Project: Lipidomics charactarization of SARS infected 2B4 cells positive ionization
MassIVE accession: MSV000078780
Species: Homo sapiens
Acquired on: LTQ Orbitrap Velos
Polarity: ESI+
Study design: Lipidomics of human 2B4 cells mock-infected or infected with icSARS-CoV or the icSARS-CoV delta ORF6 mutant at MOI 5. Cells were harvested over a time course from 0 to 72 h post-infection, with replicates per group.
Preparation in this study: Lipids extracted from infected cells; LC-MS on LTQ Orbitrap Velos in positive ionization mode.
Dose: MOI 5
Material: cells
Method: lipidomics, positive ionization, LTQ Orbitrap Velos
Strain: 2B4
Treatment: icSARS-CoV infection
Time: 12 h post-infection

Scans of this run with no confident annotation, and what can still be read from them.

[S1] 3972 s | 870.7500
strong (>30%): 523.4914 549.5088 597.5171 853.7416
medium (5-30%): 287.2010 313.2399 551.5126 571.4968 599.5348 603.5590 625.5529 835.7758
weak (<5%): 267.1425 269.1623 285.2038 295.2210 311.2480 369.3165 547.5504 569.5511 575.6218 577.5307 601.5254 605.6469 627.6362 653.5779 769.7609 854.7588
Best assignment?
Ion formula probably C55H100NO6+.

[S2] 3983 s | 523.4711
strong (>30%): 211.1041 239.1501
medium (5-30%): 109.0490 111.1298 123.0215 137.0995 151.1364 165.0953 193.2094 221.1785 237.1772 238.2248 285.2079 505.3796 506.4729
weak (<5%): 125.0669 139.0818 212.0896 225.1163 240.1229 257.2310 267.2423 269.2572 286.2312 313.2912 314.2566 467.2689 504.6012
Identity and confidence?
Ion formula probably C33H63O4+. A better scan would help confirm this.

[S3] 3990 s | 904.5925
strong (>30%): 621.5562 622.5270 624.6330 650.4998 [C38H68NO7+] 887.8480
medium (5-30%): 575.9664 576.5774 577.5508 [C38H73O3+] 579.6837 597.4600 598.5007 [C35H68NO6+] 599.6647 601.7230 603.5498 604.7181 605.5887 623.5366 625.5431 626.6319 631.4632 649.5884 768.6652 817.5022 819.6103 845.6995 886.8749
weak (<5%): 600.5977 648.4573 [C34H67NO8P+]
Identity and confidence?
Ion formula probably C47H87NO13P+. A better scan would help confirm this. Estimated probability 0.68.

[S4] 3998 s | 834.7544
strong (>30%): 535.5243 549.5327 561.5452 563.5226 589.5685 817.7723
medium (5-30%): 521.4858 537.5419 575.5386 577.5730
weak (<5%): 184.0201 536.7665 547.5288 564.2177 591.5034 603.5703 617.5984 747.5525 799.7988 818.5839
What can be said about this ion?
Composition C52H100NO6+; not identified further. A better scan would help confirm this.

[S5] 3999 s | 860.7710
strong (>30%): 561.5208 [C37H69O3+] 575.5319 589.5441 [C38H71NO3+•] 843.8067
medium (5-30%): 547.5384 563.5267 601.5578 [C40H73O3+] 603.5693 [C40H75O3+]
weak (<5%): 184.0241 538.5289 539.5310 562.1357 573.5348 576.1945 577.6396 587.6304 590.1790 591.5650 600.5598 615.5544 617.5649 825.8096 842.6187
What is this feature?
Composition C54H102NO6+; not identified further. A better scan would help confirm this. Estimated probability 0.97.

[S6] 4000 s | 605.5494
strong (>30%): 265.1946 [C20H25+] 267.2314 [C17H31O2+]
medium (5-30%): 135.0622 151.0643 165.1131 247.1987 249.2963 266.2099 321.2351 341.2335 531.5949 587.6137
weak (<5%): 137.1080 149.0994 153.1705 163.0790 177.1162 191.1345 193.1804 237.2300 248.2712 293.3053 322.3008 323.2788 325.3512 532.6037 549.5997 588.7259
What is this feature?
Ion C39H73O4+, likely [M+H-H2O]+ of C39H74O5; structure open. A better scan would help confirm this. Estimated probability 0.86.

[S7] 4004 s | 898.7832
strong (>30%): 599.5335 881.7845 [C57H103NO5+•]
medium (5-30%): 549.5114 552.5402 553.5337 [C39H69O+] 575.5331 601.5457 [C39H71NO3+•] 603.5743 625.5645 627.5769 653.5920 863.7834
weak (<5%): 311.2110 313.2592 315.2454 339.2631 551.5206 [C39H67O+] 573.5252 577.5746 579.5391 624.5272 882.4222
Annotation?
Composition C57H104NO6+; not identified further. A better scan would help confirm this. Estimated probability 0.98.

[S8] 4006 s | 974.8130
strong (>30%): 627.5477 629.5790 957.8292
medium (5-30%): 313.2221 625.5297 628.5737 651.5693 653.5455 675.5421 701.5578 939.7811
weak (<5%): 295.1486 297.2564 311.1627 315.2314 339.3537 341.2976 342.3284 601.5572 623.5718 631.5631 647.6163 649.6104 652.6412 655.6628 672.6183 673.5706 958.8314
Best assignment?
Ion formula probably C63H108NO6+.

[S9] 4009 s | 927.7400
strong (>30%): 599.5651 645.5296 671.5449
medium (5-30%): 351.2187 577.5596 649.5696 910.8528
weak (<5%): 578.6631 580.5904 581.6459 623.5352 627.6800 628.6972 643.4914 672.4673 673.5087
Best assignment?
Composition C59H100NaO6+; not identified further. A better scan would help confirm this.

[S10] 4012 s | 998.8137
strong (>30%): 653.5944 981.8250
medium (5-30%): 341.2493 [C23H33O2+] 651.5818 [C48H75+] 655.6426 697.5628 [C44H75NO5+•]
weak (<5%): 293.1910 295.2695 311.2879 313.2991 369.3059 387.3033 623.6812 654.5627 669.8210 911.8234 963.8976
Best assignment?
Ion formula probably C65H108NO6+. A better scan would help confirm this. Estimated probability 0.77.

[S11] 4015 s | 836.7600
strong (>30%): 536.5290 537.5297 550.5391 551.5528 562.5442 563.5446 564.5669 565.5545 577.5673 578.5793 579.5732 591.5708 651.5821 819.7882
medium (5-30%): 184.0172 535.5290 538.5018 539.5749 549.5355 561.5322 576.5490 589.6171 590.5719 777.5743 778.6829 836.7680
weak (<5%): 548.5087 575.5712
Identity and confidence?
Ion formula probably C52H100NO6+. What was isolated is the M+2 isotope of that ion.

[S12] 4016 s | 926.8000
strong (>30%): 909.8027
medium (5-30%): 576.5105 577.5306 578.5429 579.5330 [C37H71O4+] 580.5343 581.5447 599.4904 [C35H67O7+] 604.5646 [C39H74NO3+] 605.5529 [C39H73O4+] 625.5471 626.5355 [C37H72NO6+] 627.5435 645.4898 [C36H69O9+] 653.5661 [C40H77O6+] 654.5562 655.5775 671.5176 891.7925
weak (<5%): 351.2074 575.4930 602.5354 603.5308 628.4948 629.5505 652.5761 908.8190 910.8016
Best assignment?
Tentatively the lipid HexCer 49:1;O3 (C55H107NO9, [M+H]+). Estimated probability 0.64.

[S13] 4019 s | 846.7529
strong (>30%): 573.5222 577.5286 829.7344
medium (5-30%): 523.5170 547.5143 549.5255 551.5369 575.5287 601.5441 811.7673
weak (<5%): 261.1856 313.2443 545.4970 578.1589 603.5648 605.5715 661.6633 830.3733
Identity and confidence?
Ion formula probably C53H100NO6+.

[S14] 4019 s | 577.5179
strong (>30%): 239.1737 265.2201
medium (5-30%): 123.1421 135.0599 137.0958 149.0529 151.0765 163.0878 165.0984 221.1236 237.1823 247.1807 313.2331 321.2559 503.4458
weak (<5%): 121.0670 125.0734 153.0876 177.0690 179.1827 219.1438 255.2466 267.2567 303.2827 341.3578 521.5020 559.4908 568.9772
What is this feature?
Ion formula probably C37H69O4+. Much of the strong signal is not assigned to this ion.

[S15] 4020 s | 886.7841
strong (>30%): 587.5503 589.5394 [C35H73O6+] 601.5608 869.7838 [C56H103NO5+•]
medium (5-30%): 563.5554 [C41H71+] 573.5214 [C38H69O3+] 575.5054 [C37H67O4+] 577.5438 603.5596 [C39H73NO3+•] 613.5501 [C41H73O3+] 615.5603 [C40H73NO3+•] 851.7797
weak (<5%): 282.9725 339.2512 559.5622 561.4816 565.5330 591.6518 599.5516 604.5551 605.5986 617.6341 626.5559 627.5570 629.5753 641.5485 771.7233 870.7606
What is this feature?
Ion formula probably C56H104NO6+. A better scan would help confirm this. Estimated probability 0.76.

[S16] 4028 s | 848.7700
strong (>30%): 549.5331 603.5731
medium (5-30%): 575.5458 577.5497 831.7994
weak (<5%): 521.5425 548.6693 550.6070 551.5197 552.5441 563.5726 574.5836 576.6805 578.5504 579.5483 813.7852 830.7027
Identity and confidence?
Composition C53H102NO6+; not identified further. A better scan would help confirm this.

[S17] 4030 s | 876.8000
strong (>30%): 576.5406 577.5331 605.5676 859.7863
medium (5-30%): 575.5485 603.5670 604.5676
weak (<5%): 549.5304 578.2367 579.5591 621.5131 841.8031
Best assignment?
Ion formula probably C55H106NO6+. A better scan would help confirm this.

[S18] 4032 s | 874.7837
strong (>30%): 575.5272 603.5509 [C36H75O6+]
medium (5-30%): 857.7747
weak (<5%): 576.2149 577.5395 601.5477 604.1764 839.8779
Best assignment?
Composition C55H104NO6+; not identified further. A better scan would help confirm this. Estimated probability 0.94.

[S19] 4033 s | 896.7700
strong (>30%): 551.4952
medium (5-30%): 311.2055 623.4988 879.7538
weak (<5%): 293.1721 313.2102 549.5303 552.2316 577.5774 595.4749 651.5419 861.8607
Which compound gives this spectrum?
Composition C57H102NO6+; not identified further. A better scan would help confirm this.
